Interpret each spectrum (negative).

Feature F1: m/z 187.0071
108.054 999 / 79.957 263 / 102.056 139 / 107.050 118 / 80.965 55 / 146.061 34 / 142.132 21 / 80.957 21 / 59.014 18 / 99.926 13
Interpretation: Ion formula C7H7O4S-; adduct and structure open. Some main peaks are unassigned, so the spectrum may be mixed. Retention 92 s. Energy setting: 40.

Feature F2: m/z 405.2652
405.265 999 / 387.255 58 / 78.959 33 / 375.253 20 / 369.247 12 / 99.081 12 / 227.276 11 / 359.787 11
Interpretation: Precursor loses H2O to 387.255, CH2O to 375.253. Retention 92 s. Energy setting: 40.

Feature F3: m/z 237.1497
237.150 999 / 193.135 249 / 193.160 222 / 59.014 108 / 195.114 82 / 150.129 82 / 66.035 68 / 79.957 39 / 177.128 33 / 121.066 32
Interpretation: Precursor loses CO2 to 193.160. The spectrum may be mixed. Retention 99 s. Energy setting: 40.

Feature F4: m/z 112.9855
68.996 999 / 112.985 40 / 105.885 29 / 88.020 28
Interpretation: [M-H]- of C2HF3O2, probably Trifluoroacetic acid, O=C(O)C(F)(F)F. Confidence 0.77. Retention 97 s. Energy setting: 40.
Possible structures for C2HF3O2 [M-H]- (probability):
  Trifluoroacetic acid, O=C(O)C(F)(F)F 0.77
  not listed 0.23
Peak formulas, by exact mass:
  112.985 = C2F3O2- precursor
  68.996 = CF3-

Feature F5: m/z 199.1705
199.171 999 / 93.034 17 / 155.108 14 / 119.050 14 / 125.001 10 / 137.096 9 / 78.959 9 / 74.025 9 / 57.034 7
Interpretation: C12H23O2-; most likely C12H24O2 as [M-H]-. No structure assigned. Retention 100 s. Energy setting: 40.

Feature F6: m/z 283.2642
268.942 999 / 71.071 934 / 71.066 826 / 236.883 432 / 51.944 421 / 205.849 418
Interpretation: Best ion formula, uncertain: C18H35O2-. Some main peaks are unassigned, so the spectrum may be mixed. Retention 90 s. Energy setting: 40.

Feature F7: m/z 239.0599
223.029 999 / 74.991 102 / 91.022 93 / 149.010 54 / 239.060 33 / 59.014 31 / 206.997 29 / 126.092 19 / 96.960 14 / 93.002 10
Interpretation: Candidate ion formulas, none certain: C8H15O6S-, score 0.81. If right, neutral C8H16O6S, [M-H]-. If C8H15O6S-: fragment formulas: 223.029 C7H11O6S-, 149.010 C4H5O6-, 91.022 C3H7OS-, 74.991 C2H3OS-. Retention 101 s. Energy setting: 40.

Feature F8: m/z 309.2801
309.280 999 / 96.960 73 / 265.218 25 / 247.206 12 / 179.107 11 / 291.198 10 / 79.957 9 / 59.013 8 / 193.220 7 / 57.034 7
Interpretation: Ion formula C20H37O2-; adduct and structure open. Retention 95 s. Energy setting: 40.

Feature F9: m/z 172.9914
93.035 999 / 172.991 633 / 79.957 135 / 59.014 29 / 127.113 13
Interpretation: [M-H]- of C6H6O4S; best candidate, uncertain: Phenylsulfate, O=S(=O)(O)Oc1ccccc1. Confidence 0.53. Retention 96 s. Energy setting: 40.
Possible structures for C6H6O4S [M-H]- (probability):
  Phenylsulfate, O=S(=O)(O)Oc1ccccc1 0.53
  O-phenolsulfonic acid, O=S(=O)(O)c1ccccc1O 0.04
  not listed 0.43
Peak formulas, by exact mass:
  172.991 = C6H5O4S- precursor
  93.035 = C6H5O-

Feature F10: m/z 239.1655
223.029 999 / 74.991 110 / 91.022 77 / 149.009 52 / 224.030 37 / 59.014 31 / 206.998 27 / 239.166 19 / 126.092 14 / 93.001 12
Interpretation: Best ion formula, uncertain: C14H23O3-. Another ion of the same compound would help confirm this. Some main peaks are unassigned, so the spectrum may be mixed. The spectrum may be mixed. Retention 98 s. Energy setting: 40.

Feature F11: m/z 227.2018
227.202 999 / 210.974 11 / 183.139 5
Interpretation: Best ion formula, uncertain: C14H27O2-. A better scan would help confirm this. Retention 98 s. Energy setting: 40.

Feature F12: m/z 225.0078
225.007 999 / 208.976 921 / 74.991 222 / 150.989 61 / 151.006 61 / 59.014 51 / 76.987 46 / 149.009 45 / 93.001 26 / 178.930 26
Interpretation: Candidate ion formulas, none certain: C6H9O7S-, score 0.80. If right, neutral C6H10O7S, [M-H]-. If C6H9O7S-: peaks explained: 208.976 C5H5O7S-, 150.989 C3H3O7-, 149.009 C4H5O6-, 76.987 CHO4-, 74.991 C2H3OS-, 59.014 C2H3O2-. The spectrum may be mixed. Retention 92 s. Energy setting: 40.

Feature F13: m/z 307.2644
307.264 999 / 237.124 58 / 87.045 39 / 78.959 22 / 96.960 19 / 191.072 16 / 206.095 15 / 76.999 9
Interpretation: C20H35O2-; most likely C20H36O2 as [M-H]-. No structure assigned. Retention 96 s. Energy setting: 40.

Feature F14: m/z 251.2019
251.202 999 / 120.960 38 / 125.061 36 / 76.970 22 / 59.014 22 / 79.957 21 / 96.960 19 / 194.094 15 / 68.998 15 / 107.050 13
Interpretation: Ion formula C16H27O2-; adduct and structure open. A better scan would help confirm this. Retention 100 s. Energy setting: 40.

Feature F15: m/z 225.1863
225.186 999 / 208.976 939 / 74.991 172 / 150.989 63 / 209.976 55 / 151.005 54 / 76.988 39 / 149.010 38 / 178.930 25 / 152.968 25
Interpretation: Ion formula C14H25O2-; adduct and structure open. Retention 100 s. Energy setting: 40.

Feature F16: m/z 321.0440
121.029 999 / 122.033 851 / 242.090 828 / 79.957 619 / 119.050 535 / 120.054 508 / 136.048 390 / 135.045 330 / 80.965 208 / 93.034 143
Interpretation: C15H13O6S-; most likely C15H14O6S as [M-H]-. No structure assigned. Confidence 0.71. Retention 91 s. Energy setting: 40.
Possible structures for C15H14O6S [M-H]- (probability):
  O=S(=O)(O)Oc1ccc(C2COc3cc(O)ccc3C2)cc1 0.23
  O=S(=O)(O)Oc1cccc(C2COc3cc(O)ccc3C2)c1 (in silico) 0.06
  not listed 0.71
Peak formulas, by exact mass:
  135.045 = C8H7O2-
  121.029 = C7H5O2-
  119.050 = C8H7O-
  93.034 = C6H5O-
  80.965 = HO3S-

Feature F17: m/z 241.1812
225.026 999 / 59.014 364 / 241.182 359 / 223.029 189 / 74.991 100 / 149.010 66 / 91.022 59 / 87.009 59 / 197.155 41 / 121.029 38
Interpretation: Best ion formula, uncertain: C14H25O3-. The spectrum may be mixed. Retention 100 s. Energy setting: 40.

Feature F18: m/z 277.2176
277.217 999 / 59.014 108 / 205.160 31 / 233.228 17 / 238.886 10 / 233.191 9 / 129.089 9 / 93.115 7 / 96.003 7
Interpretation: C18H29O2-; most likely C18H30O2 as [M-H]-. No structure assigned. Class: Fatty Acyls. Confidence 0.96. Retention 96 s. Energy setting: 40.
Peak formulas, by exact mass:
  277.217 = C18H29O2- precursor
  233.228 = C17H29-
  233.191 = C16H25O-
  205.160 = C14H21O-
  59.014 = C2H3O2-

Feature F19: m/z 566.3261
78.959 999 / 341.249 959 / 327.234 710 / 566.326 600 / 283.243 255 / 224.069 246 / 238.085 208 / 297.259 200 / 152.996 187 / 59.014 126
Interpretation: Candidate ion formulas, none certain: C30H49NO7P-, score 0.89. If right, neutral C30H50NO7P, [M-H]-. If C30H49NO7P-: peaks explained: 341.249 C23H33O2-, 327.234 C22H31O2-, 297.259 C22H33-, 283.243 C21H31-, 238.085 C8H17NO5P-, 224.069 C7H15NO5P-, 152.996 C3H6O5P-, 78.959 O3P-, 59.014 C2H3O2-. Retention 99 s. Energy setting: 40.

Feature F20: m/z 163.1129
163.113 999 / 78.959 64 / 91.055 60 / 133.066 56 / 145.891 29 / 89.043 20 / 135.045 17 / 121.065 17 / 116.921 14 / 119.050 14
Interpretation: C11H15O-; most likely C11H16O as [M-H]-. No structure assigned. Retention 100 s. Energy setting: 40.

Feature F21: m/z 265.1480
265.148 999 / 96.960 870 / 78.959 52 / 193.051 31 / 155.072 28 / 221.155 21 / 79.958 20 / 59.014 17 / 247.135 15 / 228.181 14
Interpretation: C12H25O4S-; most likely C12H26O4S as [M-H]-. No structure assigned. The call may need more than this one scan. Confidence 0.70. Retention 93 s. Energy setting: 40.
Possible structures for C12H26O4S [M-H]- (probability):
  Dodecyl sulfate, CCCCCCCCCCCCOS(=O)(=O)O 0.49
  not listed 0.51
Peak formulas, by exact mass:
  265.148 = C12H25O4S- precursor
  96.960 = HO4S-

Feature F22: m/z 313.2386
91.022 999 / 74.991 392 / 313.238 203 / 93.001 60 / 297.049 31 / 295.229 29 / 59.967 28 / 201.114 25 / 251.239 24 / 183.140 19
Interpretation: Best ion formula, uncertain: C18H33O4-. Another ion of the same compound would help confirm this. Some main peaks are unassigned, so the spectrum may be mixed. The spectrum may be mixed. Retention 92 s. Energy setting: 40.

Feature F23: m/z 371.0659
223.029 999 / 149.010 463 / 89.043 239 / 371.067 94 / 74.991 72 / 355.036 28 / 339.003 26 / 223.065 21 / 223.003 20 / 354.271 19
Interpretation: Candidate ion formulas, none certain: C12H19O11S-, score 0.15. Retention 94 s. Energy setting: 40.

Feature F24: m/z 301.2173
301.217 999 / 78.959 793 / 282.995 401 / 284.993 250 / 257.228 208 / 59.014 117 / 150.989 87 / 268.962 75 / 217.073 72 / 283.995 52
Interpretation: Ion formula C20H29O2-; adduct and structure open. Retention 96 s. Energy setting: 40.

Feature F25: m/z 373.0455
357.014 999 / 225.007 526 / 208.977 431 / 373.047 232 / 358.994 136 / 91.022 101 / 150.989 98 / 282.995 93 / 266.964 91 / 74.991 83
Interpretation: Candidate ion formulas, none certain: C15H18ClN2O3S2-, score 0.15. Retention 96 s. Energy setting: 40.

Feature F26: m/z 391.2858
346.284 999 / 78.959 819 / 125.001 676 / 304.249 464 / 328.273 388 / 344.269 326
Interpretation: Best ion formula, uncertain: C24H39O4-. Some main peaks are unassigned, so the spectrum may be mixed. Retention 99 s. Energy setting: 40.

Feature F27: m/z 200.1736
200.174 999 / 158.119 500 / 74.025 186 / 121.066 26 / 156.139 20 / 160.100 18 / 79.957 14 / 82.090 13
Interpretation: No confident match or formula. Retention 92 s. Energy setting: 40.

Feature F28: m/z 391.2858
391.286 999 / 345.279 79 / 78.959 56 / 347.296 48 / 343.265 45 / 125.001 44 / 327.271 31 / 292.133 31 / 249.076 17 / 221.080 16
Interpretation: Ion formula C24H39O4-; adduct and structure open. Retention 91 s. Energy setting: 40.

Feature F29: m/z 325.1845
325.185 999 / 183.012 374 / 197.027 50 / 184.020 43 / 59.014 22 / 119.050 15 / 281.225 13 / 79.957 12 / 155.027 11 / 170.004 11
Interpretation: Tentatively 4-dodecan-6-ylbenzenesulfonic acid, CCCCCCC(CCCCC)c1ccc(S(=O)(=O)O)cc1 or a related isomer (C18H30O3S, [M-H]-). Confidence 0.52. Retention 92 s. Energy setting: 40.
Possible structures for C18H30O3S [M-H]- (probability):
  4-dodecan-3-ylbenzenesulfonic acid, CCCCCCCCCC(CC)c1ccc(S(=O)(=O)O)cc1 0.30
  4-dodecan-2-ylbenzenesulfonic acid, CCCCCCCCCCC(C)c1ccc(S(=O)(=O)O)cc1 0.09
  4-dodecan-6-ylbenzenesulfonic acid, CCCCCCC(CCCCC)c1ccc(S(=O)(=O)O)cc1 0.03
  4-(4,6,8-trimethylnonan-3-yl)benzenesulfonic acid, CCC(c1ccc(S(=O)(=O)O)cc1)C(C)CC(C)CC(C)C 0.03
  not listed 0.55
Peak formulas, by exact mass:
  325.185 = C18H29O3S- precursor
  197.027 = C9H9O3S-
  184.020 = C8H8O3S-•
  183.012 = C8H7O3S-
  119.050 = C8H7O-
  59.014 = C2H3O2-

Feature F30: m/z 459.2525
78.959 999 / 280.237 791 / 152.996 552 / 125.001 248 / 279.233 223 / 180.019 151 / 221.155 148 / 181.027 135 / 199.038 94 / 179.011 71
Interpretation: Probably LPA 20:3, C23H41O7P, as [M-H]-. Confidence 0.75. Retention 100 s. Energy setting: 40.
Peak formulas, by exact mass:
  279.233 = C18H31O2-
  221.155 = C14H21O2-
  199.038 = C5H12O6P-
  181.027 = C5H10O5P-
  179.011 = C5H8O5P-
  152.996 = C3H6O5P-
  125.001 = C2H6O4P-
  78.959 = O3P-

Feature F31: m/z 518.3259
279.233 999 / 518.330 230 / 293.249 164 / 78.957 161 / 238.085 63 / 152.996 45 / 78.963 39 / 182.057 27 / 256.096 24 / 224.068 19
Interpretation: A weak lead: LPC 18:2, C26H50NO7P, [M-H]-. Confidence 0.65. Retention 99 s. Energy setting: 40.
Peak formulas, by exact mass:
  518.330 = C26H49NO7P- precursor
  293.249 = C19H33O2-
  279.233 = C18H31O2-
  238.085 = C8H17NO5P-
  152.996 = C3H6O5P-

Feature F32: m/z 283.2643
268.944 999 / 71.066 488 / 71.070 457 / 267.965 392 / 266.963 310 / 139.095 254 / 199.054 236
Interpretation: Best ion formula, uncertain: C18H35O2-. May be an in-source fragment. Some main peaks are unassigned, so the spectrum may be mixed. Retention 101 s. Energy setting: 40.

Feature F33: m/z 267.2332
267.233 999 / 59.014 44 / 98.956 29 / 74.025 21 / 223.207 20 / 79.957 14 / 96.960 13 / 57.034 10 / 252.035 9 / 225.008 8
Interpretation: Best ion formula, uncertain: C17H31O2-. Retention 98 s. Energy setting: 40.

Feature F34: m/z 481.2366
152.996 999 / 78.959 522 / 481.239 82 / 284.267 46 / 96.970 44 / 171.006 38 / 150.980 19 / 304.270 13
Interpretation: C25H38O7P-; most likely C25H39O7P as [M-H]-. No structure assigned. Class: Glycerophospholipids. Confidence 0.95. Retention 97 s. Energy setting: 40.
Peak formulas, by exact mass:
  481.239 = C25H38O7P- precursor
  152.996 = C3H6O5P-
  96.970 = H2O4P-
  78.959 = O3P-

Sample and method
Instrument: Thermo Q Exactive HF-X Orbitrap
Run type: pooled QC
Method: negative ion data-dependent MS/MS
Sample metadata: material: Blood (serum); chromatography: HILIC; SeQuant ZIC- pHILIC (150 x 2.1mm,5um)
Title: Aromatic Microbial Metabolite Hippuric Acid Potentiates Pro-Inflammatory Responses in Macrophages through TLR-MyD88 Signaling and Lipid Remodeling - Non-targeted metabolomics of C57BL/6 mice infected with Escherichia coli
